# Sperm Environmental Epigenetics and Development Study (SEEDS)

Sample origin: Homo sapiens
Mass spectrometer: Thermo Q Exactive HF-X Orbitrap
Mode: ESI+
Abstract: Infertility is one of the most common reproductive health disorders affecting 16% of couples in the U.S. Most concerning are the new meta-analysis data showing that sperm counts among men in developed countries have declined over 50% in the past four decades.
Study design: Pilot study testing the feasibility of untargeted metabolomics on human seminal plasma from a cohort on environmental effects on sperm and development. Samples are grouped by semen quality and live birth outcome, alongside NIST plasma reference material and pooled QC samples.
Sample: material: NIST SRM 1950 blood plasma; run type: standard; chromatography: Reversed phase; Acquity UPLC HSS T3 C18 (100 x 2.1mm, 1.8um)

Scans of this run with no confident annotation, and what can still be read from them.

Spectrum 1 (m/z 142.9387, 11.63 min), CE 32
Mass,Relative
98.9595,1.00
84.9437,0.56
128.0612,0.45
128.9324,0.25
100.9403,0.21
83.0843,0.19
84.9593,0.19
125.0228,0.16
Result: Likely inorganic or metal-containing ion. The spectrum may be mixed.

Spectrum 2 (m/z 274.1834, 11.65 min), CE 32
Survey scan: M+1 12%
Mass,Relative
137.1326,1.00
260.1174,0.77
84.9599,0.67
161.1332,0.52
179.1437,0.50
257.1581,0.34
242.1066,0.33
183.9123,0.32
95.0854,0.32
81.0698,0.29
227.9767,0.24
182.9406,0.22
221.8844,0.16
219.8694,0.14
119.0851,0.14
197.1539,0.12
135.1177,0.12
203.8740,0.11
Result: Mass differences fit NH3 to 257.1581. Low-mass fragments fit 137.1326 C10H17+, 95.0854 C7H11+, 81.0698 C6H9+.

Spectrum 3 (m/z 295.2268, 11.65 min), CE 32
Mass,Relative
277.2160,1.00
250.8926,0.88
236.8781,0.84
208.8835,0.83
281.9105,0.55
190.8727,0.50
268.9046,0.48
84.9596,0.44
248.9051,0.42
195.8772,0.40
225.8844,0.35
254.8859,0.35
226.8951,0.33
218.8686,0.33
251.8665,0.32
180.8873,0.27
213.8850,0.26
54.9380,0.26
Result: Mass differences fit H2O to 277.2160. The spectrum may be mixed.
